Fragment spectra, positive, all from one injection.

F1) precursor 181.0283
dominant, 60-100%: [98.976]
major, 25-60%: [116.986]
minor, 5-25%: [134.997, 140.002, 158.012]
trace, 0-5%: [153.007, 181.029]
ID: Likely calcium adduct ion: CaC6H9N2O2+. (p = 0.89). RT 21.0 min. CE 30.

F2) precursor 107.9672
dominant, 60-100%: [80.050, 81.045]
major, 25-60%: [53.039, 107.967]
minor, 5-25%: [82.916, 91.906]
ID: No confident formula. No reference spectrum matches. RT 21.0 min. CE 30.

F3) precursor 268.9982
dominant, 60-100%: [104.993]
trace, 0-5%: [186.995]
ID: Likely salt cluster ion: C6H9O6Na4+. (p = 0.97). RT 21.0 min. CE 30.

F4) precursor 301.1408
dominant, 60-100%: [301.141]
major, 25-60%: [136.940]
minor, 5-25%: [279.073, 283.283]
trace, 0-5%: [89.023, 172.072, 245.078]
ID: Mass differences fit C4H8 to 245.078. By mass alone: 89.023 C3H5O3+. No confident formula. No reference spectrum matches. RT 21.0 min. CE 30.

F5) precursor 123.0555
dominant, 60-100%: [123.056 [precursor]]
minor, 5-25%: [80.050 [C5H6N+], 96.045 [C5H6NO+]]
trace, 0-5%: [78.034, 106.029 [C6H4NO+]]
ID: [M+H]+ of C6H6N2O; best candidate, uncertain: Nicotinamide, NC(=O)c1cccnc1. (p = 0.65). RT 21.0 min. CE 30.
Ranked candidates for C6H6N2O [M+H]+: Nicotinamide, NC(=O)c1cccnc1 (0.65); something else (0.35)

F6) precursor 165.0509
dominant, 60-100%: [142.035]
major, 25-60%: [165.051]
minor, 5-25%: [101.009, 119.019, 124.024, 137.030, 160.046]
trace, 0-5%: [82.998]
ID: Likely magnesium adduct ion: MgC6H9N2O2+. (p = 0.94). RT 21.0 min. CE 30.

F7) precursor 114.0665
dominant, 60-100%: [114.066 [precursor]]
minor, 5-25%: [86.072 [C3H8N3+]]
trace, 0-5%: [68.050, 72.045 [C3H6NO+], 72.081, 79.055, 96.081, 97.077, 99.958, 104.082]
ID: [M+H]+ of C4H7N3O; a weak lead is Creatinine, CN1CC(=O)NC1=N or something close to it. (p = 0.54). RT 21.0 min. CE 30.
Ranked candidates: Creatinine, CN1CC(=O)NC1=N as [M+H]+ (0.38); Creatine, CN(CC(=O)O)C(=N)N as [M+H-H2O]+ (0.07); something else (0.55)

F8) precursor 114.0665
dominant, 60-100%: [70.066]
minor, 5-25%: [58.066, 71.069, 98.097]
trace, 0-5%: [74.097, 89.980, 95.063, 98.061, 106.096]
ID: Ion formula C4H8N3O+; adduct and structure open. This scan alone may not settle the call. RT 21.0 min. CE 30.

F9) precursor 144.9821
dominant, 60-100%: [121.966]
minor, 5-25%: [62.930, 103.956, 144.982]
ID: Likely inorganic or metal-containing ion. (p = 0.80). RT 21.0 min. CE 30.

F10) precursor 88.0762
dominant, 60-100%: [88.076 [precursor]]
major, 25-60%: [70.066 [C4H8N+]]
minor, 5-25%: [59.050 [C3H7O+]]
trace, 0-5%: [53.039 [C4H5+], 71.050 [C4H7O+], 76.898, 83.938]
ID: C4H10NO+; most likely C4H9NO as [M+H]+. No structure assigned. (p = 0.87). RT 21.0 min. CE 30.
Ranked candidates for C4H9NO [M+H]+: 3-aminobut-3-en-2-ol, C=C(N)C(C)O (0.12); 1-aminobut-3-en-1-ol, C=CCC(N)O (0.04); 2-methylazetidin-2-ol, CC1(O)CCN1 (0.04); something else (0.80)

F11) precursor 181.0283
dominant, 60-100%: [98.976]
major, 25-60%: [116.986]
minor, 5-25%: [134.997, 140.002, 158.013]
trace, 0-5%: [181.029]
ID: Likely calcium adduct ion: CaC6H9N2O2+. (p = 0.89). RT 21.0 min. CE 30.

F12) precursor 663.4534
dominant, 60-100%: [495.266 [C30H40O4P+]]
major, 25-60%: [439.203 [C26H32O4P+]]
minor, 5-25%: [383.140, 551.329 [C34H48O4P+]]
trace, 0-5%: [57.071]
ID: [M+H]+ of C42H63O4P; probably Tris(2,4-di-tert-butylphenyl)phosphate, CC(C)(C)c1ccc(OP(=O)(Oc2ccc(C(C)(C)C)cc2C(C)(C)C)Oc2ccc(C(C)(C)C)cc2C(C)(C)C)c(C(C)(C)C)c1 or a near isomer. (p = 0.73). RT 21.0 min. CE 30.
Ranked candidates for C42H63O4P [M+H]+: Tris(2,4-di-tert-butylphenyl)phosphate, CC(C)(C)c1ccc(OP(=O)(Oc2ccc(C(C)(C)C)cc2C(C)(C)C)Oc2ccc(C(C)(C)C)cc2C(C)(C)C)c(C(C)(C)C)c1 (0.39); tris(3,5-ditert-butylphenyl) phosphate, CC(C)(C)c1cc(OP(=O)(Oc2cc(C(C)(C)C)cc(C(C)(C)C)c2)Oc2cc(C(C)(C)C)cc(C(C)(C)C)c2)cc(C(C)(C)C)c1 (0.04); something else (0.57)

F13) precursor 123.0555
dominant, 60-100%: [123.056 [precursor]]
minor, 5-25%: [80.050 [C5H6N+], 96.045 [C5H6NO+]]
trace, 0-5%: [78.034, 106.029 [C6H4NO+]]
ID: [M+H]+ of C6H6N2O; best candidate, uncertain: Nicotinamide, NC(=O)c1cccnc1. Likely class: Pyridines and derivatives. (p = 0.64). RT 21.1 min. CE 30.
Ranked candidates for C6H6N2O [M+H]+: Nicotinamide, NC(=O)c1cccnc1 (0.64); something else (0.36)

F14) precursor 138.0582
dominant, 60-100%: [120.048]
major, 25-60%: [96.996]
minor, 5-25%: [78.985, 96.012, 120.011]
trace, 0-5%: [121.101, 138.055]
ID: Mass differences fit H2O to 120.048, C3H9N to 78.985. No confident formula. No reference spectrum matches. RT 21.1 min. CE 30.

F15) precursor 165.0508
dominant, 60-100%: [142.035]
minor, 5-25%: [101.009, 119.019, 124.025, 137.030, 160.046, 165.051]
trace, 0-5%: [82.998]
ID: Likely magnesium adduct ion: MgC6H9N2O2+. (p = 0.94). RT 21.1 min. CE 30.

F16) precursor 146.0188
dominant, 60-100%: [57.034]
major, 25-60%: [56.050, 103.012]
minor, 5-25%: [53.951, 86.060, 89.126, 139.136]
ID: No confident formula. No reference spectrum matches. RT 21.1 min. CE 30.

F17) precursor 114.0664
dominant, 60-100%: [114.066 [precursor]]
minor, 5-25%: [86.072 [C3H8N3+]]
trace, 0-5%: [58.066 [C3H8N+], 72.045 [C3H6NO+], 72.081, 79.055, 91.965, 96.081, 97.077, 104.082]
ID: [M+H]+ of C4H7N3O; a weak lead is Creatinine, CN1CC(=O)NC1=N or something close to it. Likely class: Carboxylic acids and derivatives. (p = 0.54). RT 21.1 min. CE 30.
Ranked candidates: Creatinine, CN1CC(=O)NC1=N as [M+H]+ (0.38); Creatine, CN(CC(=O)O)C(=N)N as [M+H-H2O]+ (0.07); something else (0.55)

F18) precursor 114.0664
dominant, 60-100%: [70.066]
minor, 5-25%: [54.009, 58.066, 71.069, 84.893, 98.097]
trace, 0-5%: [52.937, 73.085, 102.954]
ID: C4H8N3O+; most likely C4H7N3O as [M+H]+. No structure assigned. RT 21.1 min. CE 30.

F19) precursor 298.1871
dominant, 60-100%: [239.114 [C10H15N4O3+]]
major, 25-60%: [193.108 [C9H13N4O+]]
minor, 5-25%: [166.097 [C8H12N3O+], 178.097 [C9H12N3O+]]
trace, 0-5%: [136.062, 195.124, 298.188 [precursor]]
ID: Tentative composition C13H24N5O3+. (p = 0.76). RT 21.1 min. CE 30.
Ranked candidates for C13H24N5O3 [M]+: Diphthamide, C[N+](C)(C)C(CCc1nc(CC(N)C(=O)O)c[nH]1)C(N)=O (0.26); something else (0.74)

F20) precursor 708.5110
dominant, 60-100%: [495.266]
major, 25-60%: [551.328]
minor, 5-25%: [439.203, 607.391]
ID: Formula candidates: C46H66N3O3+ 0.08. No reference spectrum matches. RT 21.1 min. CE 30.

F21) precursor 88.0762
dominant, 60-100%: [88.076 [precursor]]
major, 25-60%: [70.066 [C4H8N+]]
minor, 5-25%: [59.050 [C3H7O+], 71.050 [C4H7O+]]
trace, 0-5%: [53.003, 53.039 [C4H5+], 60.045, 64.062, 81.049, 82.918]
ID: C4H10NO+; most likely C4H9NO as [M+H]+. No structure assigned. (p = 0.87). RT 21.1 min. CE 30.
Ranked candidates for C4H9NO [M+H]+: 3-aminobut-3-en-2-ol, C=C(N)C(C)O (0.12); 1-aminobut-3-en-1-ol, C=CCC(N)O (0.04); 2-methylazetidin-2-ol, CC1(O)CCN1 (0.04); something else (0.80)

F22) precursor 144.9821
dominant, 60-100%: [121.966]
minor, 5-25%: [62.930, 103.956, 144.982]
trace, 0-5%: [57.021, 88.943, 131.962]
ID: Likely inorganic or metal-containing ion. (p = 0.80). RT 21.1 min. CE 30.

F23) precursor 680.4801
dominant, 60-100%: [495.266 [C30H40O4P+]]
major, 25-60%: [551.329 [C34H48O4P+]]
minor, 5-25%: [439.203 [C26H32O4P+], 607.390]
trace, 0-5%: [383.141]
ID: [M+NH4]+ of C42H63O4P; a weak lead is Tris(2,4-di-tert-butylphenyl)phosphate, CC(C)(C)c1ccc(OP(=O)(Oc2ccc(C(C)(C)C)cc2C(C)(C)C)Oc2ccc(C(C)(C)C)cc2C(C)(C)C)c(C(C)(C)C)c1 or something close to it. Likely class: Organic phosphoric acids and derivatives. (p = 0.62). RT 21.1 min. CE 30.
Ranked candidates for C42H63O4P [M+NH4]+: Tris(2,4-di-tert-butylphenyl)phosphate, CC(C)(C)c1ccc(OP(=O)(Oc2ccc(C(C)(C)C)cc2C(C)(C)C)Oc2ccc(C(C)(C)C)cc2C(C)(C)C)c(C(C)(C)C)c1 (0.31); something else (0.69)

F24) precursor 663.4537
dominant, 60-100%: [495.266 [C30H40O4P+]]
major, 25-60%: [439.203 [C26H32O4P+]]
minor, 5-25%: [383.140, 551.328 [C34H48O4P+]]
trace, 0-5%: [57.071]
ID: [M+H]+ of C42H63O4P; probably Tris(2,4-di-tert-butylphenyl)phosphate, CC(C)(C)c1ccc(OP(=O)(Oc2ccc(C(C)(C)C)cc2C(C)(C)C)Oc2ccc(C(C)(C)C)cc2C(C)(C)C)c(C(C)(C)C)c1 or a near isomer. Likely class: Organic phosphoric acids and derivatives. (p = 0.83). RT 21.1 min. CE 30.
Ranked candidates for C42H63O4P [M+H]+: Tris(2,4-di-tert-butylphenyl)phosphate, CC(C)(C)c1ccc(OP(=O)(Oc2ccc(C(C)(C)C)cc2C(C)(C)C)Oc2ccc(C(C)(C)C)cc2C(C)(C)C)c(C(C)(C)C)c1 (0.43); tris(3,5-ditert-butylphenyl) phosphate, CC(C)(C)c1cc(OP(=O)(Oc2cc(C(C)(C)C)cc(C(C)(C)C)c2)Oc2cc(C(C)(C)C)cc(C(C)(C)C)c2)cc(C(C)(C)C)c1 (0.03); something else (0.54)

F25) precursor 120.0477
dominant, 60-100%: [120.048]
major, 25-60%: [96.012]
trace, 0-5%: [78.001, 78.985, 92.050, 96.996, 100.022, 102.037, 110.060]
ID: Mass differences fit H2O to 102.037. No confident formula. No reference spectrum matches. RT 21.1 min. CE 30.

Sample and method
Organism or sample type: Mus musculus
MS platform: Thermo Q Exactive HF-X Orbitrap
Sample metadata: material: Liver; treatment: fasting 18 h; genotype: hepatic Pptc7 knockout; method: HILIC positive mode; extract: acetonitrile/methanol/water 4/4/2
Title: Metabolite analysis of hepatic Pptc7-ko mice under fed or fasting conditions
